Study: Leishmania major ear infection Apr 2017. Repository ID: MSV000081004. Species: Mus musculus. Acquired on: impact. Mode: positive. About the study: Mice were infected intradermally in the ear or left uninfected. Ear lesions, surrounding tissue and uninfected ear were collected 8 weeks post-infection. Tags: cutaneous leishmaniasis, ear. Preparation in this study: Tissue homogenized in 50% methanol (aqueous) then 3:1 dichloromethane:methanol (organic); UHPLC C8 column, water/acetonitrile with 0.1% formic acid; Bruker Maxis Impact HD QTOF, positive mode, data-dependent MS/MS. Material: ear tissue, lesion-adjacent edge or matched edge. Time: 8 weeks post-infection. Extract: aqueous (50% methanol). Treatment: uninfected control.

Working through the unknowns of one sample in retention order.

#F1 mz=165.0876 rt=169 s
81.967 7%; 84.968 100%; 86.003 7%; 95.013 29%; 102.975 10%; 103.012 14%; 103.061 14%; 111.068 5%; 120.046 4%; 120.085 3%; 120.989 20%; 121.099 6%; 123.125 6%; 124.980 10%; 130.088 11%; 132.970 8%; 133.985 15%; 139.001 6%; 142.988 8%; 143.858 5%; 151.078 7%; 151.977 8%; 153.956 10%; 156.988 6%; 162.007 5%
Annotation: Formula: undetermined. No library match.

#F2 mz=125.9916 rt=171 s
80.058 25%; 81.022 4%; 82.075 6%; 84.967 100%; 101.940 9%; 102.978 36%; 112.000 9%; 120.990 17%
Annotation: Reads as inorganic or metal-containing ion.

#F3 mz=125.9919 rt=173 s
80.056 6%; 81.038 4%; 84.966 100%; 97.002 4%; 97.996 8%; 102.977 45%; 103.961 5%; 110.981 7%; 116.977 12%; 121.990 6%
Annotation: Reads as inorganic or metal-containing ion.

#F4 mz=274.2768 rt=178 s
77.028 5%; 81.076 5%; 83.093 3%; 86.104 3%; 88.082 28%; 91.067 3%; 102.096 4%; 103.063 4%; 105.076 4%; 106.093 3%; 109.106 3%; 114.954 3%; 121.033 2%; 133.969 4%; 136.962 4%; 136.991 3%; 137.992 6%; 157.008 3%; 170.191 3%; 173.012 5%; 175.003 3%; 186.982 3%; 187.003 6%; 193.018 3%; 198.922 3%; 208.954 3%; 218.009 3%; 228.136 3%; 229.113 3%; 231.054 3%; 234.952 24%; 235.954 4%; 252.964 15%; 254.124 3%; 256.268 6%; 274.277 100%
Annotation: Neutral losses: H2O to 256.268. Formula: undetermined. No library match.

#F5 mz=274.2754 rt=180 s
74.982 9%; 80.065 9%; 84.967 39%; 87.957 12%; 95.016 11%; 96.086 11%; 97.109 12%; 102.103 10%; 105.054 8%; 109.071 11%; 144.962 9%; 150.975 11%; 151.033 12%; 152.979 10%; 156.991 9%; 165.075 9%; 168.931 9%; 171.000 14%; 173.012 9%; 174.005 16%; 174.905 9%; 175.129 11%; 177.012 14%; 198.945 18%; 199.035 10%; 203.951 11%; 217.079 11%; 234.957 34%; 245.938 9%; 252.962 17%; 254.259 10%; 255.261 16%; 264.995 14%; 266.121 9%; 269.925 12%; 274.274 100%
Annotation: Formula: undetermined. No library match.

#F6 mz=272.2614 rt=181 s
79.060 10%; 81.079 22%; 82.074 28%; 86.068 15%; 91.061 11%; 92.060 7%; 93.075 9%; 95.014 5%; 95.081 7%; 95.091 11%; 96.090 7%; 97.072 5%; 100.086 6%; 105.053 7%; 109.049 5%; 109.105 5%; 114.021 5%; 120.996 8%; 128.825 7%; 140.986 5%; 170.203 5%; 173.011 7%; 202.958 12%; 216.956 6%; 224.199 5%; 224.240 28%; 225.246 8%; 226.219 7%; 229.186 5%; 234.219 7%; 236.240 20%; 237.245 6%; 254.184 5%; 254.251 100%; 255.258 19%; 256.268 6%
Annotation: Neutral losses: H2O to 254.251, 2 H2O to 236.240. Formula: undetermined. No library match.

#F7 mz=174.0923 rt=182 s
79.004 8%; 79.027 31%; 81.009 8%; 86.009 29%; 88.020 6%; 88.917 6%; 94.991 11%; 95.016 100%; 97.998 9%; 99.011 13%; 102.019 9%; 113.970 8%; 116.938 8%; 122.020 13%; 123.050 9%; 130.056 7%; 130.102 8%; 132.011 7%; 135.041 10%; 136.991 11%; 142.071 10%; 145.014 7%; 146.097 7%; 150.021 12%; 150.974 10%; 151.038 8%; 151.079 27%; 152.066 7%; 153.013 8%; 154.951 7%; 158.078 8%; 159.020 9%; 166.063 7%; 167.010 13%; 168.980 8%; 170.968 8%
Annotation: Formula: undetermined. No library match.

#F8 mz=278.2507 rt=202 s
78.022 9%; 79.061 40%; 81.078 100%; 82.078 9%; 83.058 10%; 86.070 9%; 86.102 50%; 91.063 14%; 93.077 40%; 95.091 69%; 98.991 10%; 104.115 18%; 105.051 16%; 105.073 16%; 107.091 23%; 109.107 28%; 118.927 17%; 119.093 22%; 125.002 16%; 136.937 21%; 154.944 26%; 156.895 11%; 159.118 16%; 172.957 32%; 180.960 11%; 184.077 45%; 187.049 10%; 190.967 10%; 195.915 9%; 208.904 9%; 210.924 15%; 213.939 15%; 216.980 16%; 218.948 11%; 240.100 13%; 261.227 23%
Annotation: Neutral losses: NH3 to 261.227. Formula: undetermined. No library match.

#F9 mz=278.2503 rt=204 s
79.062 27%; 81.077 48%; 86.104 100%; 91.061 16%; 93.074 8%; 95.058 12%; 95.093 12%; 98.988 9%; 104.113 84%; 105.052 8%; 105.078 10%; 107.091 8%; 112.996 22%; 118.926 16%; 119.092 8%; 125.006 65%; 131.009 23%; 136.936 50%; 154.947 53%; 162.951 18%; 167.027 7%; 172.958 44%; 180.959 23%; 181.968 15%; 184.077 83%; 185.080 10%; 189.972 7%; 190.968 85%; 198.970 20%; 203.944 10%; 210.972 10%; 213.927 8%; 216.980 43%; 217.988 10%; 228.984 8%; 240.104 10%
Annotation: Tentative composition C18H32NO+. A better scan would help confirm this. Much of the strong signal is not assigned to this ion.

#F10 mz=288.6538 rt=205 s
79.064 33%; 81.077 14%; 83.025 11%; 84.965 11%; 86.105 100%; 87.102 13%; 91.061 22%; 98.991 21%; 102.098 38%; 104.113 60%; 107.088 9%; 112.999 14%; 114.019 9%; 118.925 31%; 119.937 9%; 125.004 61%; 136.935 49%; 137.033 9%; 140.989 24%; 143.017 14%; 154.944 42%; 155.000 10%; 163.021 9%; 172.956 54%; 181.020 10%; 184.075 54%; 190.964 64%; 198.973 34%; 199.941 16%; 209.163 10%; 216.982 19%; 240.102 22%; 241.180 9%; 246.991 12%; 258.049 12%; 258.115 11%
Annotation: Formula: undetermined. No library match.

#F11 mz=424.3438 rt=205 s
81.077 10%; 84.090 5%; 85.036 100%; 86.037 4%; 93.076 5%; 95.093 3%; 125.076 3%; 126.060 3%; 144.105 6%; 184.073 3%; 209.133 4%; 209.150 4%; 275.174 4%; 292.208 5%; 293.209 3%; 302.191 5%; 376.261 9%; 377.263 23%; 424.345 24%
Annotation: Tentative composition C25H46NO4+. A better scan would help confirm this.

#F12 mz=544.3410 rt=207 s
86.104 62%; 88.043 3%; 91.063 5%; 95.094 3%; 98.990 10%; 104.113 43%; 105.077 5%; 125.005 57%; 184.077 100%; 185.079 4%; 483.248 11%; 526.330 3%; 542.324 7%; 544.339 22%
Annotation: Likely formula C28H50NO7P ([M+H]+, ion C28H51NO7P+). Much of the strong signal is not assigned to this ion.

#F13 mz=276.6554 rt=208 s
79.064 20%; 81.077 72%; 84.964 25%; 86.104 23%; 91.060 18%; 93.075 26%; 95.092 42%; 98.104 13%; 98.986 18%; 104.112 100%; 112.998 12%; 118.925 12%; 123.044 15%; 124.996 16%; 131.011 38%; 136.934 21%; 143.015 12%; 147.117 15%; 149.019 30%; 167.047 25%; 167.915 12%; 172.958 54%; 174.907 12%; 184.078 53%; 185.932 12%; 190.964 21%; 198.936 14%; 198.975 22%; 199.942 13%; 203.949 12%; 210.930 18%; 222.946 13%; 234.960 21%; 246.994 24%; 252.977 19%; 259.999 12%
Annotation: Reads as inorganic or metal-containing ion. A better scan would help confirm this.

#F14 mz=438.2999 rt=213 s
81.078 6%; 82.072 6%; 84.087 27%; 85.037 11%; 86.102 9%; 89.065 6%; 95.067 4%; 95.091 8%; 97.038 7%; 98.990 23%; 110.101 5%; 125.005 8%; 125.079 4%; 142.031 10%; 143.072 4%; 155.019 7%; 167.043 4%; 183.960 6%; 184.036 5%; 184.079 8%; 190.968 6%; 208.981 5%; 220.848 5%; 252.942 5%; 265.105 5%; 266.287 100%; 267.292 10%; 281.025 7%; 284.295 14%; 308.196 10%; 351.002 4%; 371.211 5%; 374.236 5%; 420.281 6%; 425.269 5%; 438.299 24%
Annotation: Peaks explained: 284.295 C18H38NO+, 266.287 C18H36N+. Tentative composition C21H45NO6P+.

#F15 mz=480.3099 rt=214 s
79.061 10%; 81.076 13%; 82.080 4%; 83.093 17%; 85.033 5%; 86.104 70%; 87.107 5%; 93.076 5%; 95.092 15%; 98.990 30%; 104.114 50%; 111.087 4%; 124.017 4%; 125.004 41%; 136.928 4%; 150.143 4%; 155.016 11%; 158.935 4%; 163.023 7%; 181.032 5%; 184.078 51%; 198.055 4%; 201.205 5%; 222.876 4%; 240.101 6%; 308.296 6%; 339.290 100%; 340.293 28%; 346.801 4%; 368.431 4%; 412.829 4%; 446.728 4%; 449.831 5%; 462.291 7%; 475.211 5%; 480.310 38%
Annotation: Neutral losses: C2H8NO4P to 339.290. Fragment formulas: 339.290 C21H39O3+, 308.296 C20H38NO+, 184.078 C12H10NO+. Composition C23H47NO7P+; not identified further.

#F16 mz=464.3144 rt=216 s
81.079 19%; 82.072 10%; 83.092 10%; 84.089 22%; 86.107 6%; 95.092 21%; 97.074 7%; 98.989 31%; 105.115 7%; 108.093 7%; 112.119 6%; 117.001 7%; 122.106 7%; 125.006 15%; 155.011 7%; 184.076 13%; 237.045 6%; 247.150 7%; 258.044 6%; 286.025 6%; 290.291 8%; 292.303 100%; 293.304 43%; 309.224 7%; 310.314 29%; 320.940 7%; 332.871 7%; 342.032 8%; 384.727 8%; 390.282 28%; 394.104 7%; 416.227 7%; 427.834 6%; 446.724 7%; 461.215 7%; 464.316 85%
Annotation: Peaks explained: 390.282 C20H41NO4P+, 310.314 C20H40NO+, 292.303 C20H38N+, 247.150 C19H19+, 184.076 C12H10NO+, 155.011 C3H8O5P+. Probably LPE O-18:2, C23H46NO6P, as [M+H]+.
